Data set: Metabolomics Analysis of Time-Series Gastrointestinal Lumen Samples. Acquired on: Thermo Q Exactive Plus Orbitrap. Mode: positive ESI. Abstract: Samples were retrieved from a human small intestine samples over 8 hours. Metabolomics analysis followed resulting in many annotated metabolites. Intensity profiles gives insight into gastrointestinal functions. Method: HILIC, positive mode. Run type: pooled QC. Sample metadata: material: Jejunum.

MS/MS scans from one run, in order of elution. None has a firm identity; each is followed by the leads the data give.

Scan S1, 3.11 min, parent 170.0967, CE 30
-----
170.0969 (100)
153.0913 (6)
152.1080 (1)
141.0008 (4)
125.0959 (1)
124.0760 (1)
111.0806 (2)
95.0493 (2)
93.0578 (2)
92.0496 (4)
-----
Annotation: Ion formula C12H12N+; adduct and structure open.

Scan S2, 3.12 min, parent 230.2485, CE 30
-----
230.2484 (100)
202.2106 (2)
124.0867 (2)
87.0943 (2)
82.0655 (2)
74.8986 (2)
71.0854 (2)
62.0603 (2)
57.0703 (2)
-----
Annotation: Ion formula C14H32NO+; adduct and structure open. The spectrum may be mixed.

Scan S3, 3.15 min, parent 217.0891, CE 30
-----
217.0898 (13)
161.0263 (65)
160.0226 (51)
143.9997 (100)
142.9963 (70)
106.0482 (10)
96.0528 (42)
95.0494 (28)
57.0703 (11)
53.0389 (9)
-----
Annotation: Reads as magnesium adduct ion (MgC4H16N3O4Na+). Confidence 0.55.

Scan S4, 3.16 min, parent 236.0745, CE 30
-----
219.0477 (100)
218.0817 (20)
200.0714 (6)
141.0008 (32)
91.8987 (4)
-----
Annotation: [M+NH4]+ of C12H10O2S, probably Diphenylsulfone, O=S(=O)(c1ccccc1)c1ccccc1. Confidence 0.88.
Peak assignments: 219.0477 = C12H11O2S+ | 200.0714 = C12H10NO2+ | 141.0008 = C6H5O2S+ from *S(=O)(=O)c1ccccc1
Candidates for C12H10O2S [M+NH4]+, with the chance of each: Diphenylsulfone, O=S(=O)(c1ccccc1)c1ccccc1 0.88 | not listed 0.12

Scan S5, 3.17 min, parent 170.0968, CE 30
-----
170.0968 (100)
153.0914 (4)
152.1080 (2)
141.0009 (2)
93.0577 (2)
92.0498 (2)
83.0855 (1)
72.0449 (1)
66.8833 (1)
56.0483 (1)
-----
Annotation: Ion formula C12H12N+; adduct and structure open.

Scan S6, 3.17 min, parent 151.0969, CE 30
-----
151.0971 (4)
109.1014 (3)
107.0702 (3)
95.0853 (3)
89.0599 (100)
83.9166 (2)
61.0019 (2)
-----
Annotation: [M+H]+ of C6H14O4, probably Triethylene glycol, OCCOCCOCCO. Likely class: Organooxygen compounds. Confidence 0.76.
Peak assignments: 151.0971 = precursor | 89.0599 = C4H9O2+ from *CCOCCO
Candidates for C6H14O4 [M+H]+, with the chance of each: Triethylene glycol, OCCOCCOCCO 0.76 | not listed 0.24

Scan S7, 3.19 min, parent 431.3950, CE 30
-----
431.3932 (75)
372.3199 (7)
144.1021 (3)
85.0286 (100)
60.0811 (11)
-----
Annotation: By mass alone: 85.0286 C4H5O2+, 60.0811 C3H10N+. Possible markers: 85.0286 (the acylcarnitine marker).

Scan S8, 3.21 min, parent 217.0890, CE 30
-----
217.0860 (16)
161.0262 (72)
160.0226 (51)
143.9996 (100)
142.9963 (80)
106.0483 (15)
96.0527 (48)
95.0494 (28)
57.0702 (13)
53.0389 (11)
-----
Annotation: Reads as magnesium adduct ion (MgC4H16N3O4Na+). Confidence 0.55.

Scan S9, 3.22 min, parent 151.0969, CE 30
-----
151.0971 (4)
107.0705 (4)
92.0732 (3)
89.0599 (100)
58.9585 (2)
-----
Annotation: Ion C6H15O4+, likely [M+H]+ of C6H14O4; structure open. Confidence 0.80.
Peak assignments: 151.0971 = precursor | 107.0705 = C4H11O3+ | 89.0599 = C4H9O2+
Candidates for C6H14O4 [M+H]+, with the chance of each: Triethylene glycol, OCCOCCOCCO 0.41 | not listed 0.59

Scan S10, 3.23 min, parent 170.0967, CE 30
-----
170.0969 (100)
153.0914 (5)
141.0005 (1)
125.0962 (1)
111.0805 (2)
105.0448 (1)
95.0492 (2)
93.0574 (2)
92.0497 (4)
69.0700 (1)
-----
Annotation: Ion formula C12H12N+; adduct and structure open.

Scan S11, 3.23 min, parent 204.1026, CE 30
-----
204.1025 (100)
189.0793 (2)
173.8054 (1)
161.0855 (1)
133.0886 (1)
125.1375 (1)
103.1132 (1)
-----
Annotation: Ion C12H14NO2+, likely [M+H]+ of C12H13NO2; structure open.

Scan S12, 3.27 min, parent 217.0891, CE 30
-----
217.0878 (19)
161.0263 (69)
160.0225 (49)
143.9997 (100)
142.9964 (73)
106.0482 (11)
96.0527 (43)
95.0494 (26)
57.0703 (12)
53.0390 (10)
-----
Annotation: Reads as magnesium adduct ion (MgC4H16N3O4Na+). Confidence 0.55.

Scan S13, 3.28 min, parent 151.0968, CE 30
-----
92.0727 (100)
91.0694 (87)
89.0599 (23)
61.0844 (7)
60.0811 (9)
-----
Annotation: Ion formula C6H15O4+; adduct and structure open. Much of the strong signal is not assigned to this ion. The spectrum may be mixed.

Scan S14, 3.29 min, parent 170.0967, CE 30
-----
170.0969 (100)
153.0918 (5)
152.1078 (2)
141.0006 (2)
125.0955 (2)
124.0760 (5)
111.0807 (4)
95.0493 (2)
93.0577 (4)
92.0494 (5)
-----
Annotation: Ion formula C12H12N+; adduct and structure open.

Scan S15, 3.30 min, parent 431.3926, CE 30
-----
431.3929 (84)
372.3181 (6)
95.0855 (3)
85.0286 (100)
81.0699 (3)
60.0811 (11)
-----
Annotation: By mass alone: 85.0286 C4H5O2+, 60.0811 C3H10N+. Possible markers: 85.0286 (the acylcarnitine marker). The spectrum may be mixed.

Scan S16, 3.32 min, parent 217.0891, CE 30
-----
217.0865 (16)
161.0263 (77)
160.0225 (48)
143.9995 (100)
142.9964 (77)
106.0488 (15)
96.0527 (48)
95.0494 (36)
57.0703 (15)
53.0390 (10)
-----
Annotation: Reads as magnesium adduct ion (MgC4H16N3O4Na+). Confidence 0.55.

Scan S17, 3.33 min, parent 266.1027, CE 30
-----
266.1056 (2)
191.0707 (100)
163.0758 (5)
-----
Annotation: Ion formula probably C13H16NO5+. Confidence 0.76.
Peak assignments: 266.1056 = precursor | 191.0707 = C11H11O3+ | 163.0758 = C10H11O2+

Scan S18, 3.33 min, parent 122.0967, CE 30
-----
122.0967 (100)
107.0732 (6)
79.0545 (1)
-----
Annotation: Ion C8H12N+, likely [M+H]+ of C8H11N; structure open. This scan alone may not settle the call. Confidence 0.80.
Peak assignments: 122.0967 = precursor | 107.0732 = C7H9N+• | 79.0545 = C6H7+
Candidates for C8H11N [M+H]+, with the chance of each: 2,4-Dimethylaniline, Cc1ccc(N)c(C)c1 0.32 | 2,4,6-Trimethylpyridine, Cc1cc(C)nc(C)c1 0.12 | N,N-Dimethylaniline, CN(C)c1ccccc1 0.07 | not listed 0.49

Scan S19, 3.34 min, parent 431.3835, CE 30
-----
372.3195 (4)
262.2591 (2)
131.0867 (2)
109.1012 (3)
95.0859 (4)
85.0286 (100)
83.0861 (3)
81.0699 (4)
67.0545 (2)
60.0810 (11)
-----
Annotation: By mass alone: 85.0286 C4H5O2+, 60.0810 C3H10N+. Possible markers: 85.0286 (the acylcarnitine marker).

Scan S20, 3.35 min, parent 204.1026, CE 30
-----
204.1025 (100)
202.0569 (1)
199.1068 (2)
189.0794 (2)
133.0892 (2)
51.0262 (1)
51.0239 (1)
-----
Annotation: Ion formula C12H14NO2+; adduct and structure open. This scan alone may not settle the call. Confidence 0.97.
Peak assignments: 204.1025 = precursor | 189.0794 = C11H11NO2+• | 133.0892 = C9H11N+• | 51.0239 = C4H3+
Candidates for C12H13NO2 [M+H]+, with the chance of each: 7-(Dimethylamino)-4-methylcoumarin, Cc1cc(=O)oc2cc(N(C)C)ccc12 0.37 | 6-methoxy-3,8-dimethyl-3H-quinolin-4-one, COc1cc(C)c2c(c1)C(=O)C(C)C=N2 0.05 | not listed 0.58

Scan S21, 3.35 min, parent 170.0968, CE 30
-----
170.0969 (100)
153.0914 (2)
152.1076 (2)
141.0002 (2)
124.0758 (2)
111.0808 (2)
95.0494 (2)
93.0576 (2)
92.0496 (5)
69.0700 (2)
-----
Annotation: Ion formula C12H12N+; adduct and structure open.

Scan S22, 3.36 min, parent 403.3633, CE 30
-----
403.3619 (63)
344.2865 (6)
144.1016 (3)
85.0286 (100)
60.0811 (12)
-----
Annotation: By mass alone: 85.0286 C4H5O2+, 60.0811 C3H10N+. Possible markers: 85.0286 (the acylcarnitine marker).

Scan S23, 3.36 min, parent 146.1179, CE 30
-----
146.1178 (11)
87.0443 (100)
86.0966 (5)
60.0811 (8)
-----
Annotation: [M]+ of C7H16NO2; best candidate, uncertain: Deoxycarnitine, C[N+](C)(C)CCCC(=O)O. Confidence 0.66.
Peak assignments: 146.1178 = precursor | 87.0443 = C4H7O2+ | 86.0966 = C5H12N+ | 60.0811 = C3H10N+
Candidates for C7H16NO2 [M]+, with the chance of each: Deoxycarnitine, C[N+](C)(C)CCCC(=O)O 0.66 | Acetylcholine, CC(=O)OCC[N+](C)(C)C 0.16 | not listed 0.18

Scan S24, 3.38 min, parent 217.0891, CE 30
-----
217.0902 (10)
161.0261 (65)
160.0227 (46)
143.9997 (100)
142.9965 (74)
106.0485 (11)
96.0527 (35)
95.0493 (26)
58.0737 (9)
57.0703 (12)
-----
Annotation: Reads as magnesium adduct ion (MgC4H16N3O4Na+). Confidence 0.55.

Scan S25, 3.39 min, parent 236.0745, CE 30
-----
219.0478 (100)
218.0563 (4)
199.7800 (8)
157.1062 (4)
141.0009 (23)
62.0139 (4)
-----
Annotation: Ion formula probably C12H14NO2S+. Confidence 0.67.
Peak assignments: 219.0478 = C12H11O2S+ | 141.0009 = C6H5O2S+

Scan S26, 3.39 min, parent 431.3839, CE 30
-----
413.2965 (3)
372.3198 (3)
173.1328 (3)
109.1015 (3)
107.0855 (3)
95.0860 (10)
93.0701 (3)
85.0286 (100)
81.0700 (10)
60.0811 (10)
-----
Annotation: By mass alone: 95.0860 C7H11+, 85.0286 C4H5O2+, 81.0700 C6H9+, 60.0811 C3H10N+. Possible markers: 85.0286 (the acylcarnitine marker).

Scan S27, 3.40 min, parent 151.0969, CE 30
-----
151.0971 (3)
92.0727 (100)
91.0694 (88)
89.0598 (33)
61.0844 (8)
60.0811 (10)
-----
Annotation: Ion formula C6H15O4+; adduct and structure open. Much of the strong signal is not assigned to this ion. The spectrum may be mixed.

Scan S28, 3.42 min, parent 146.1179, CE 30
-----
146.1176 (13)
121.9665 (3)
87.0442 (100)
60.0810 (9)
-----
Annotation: [M]+ of C7H16NO2, probably Acetylcholine, CC(=O)OCC[N+](C)(C)C. Likely class: Organonitrogen compounds. Confidence 0.81.
Peak assignments: 146.1176 = precursor | 87.0442 = C4H7O2+ from *CCOC(C)=O | 60.0810 = C3H10N+ protonated trimethylamine
Candidates for C7H16NO2 [M]+, with the chance of each: Acetylcholine, CC(=O)OCC[N+](C)(C)C 0.81 | not listed 0.19

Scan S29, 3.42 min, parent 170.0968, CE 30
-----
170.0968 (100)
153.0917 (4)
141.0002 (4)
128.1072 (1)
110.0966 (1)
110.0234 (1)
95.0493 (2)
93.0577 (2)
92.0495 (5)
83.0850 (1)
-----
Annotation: Ion formula C12H12N+; adduct and structure open.

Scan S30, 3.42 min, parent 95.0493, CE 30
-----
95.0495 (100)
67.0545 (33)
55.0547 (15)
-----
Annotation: Ion formula C6H7O+; adduct and structure open. This scan alone may not settle the call. Confidence 0.95.
Peak assignments: 95.0495 = precursor | 67.0545 = C5H7+
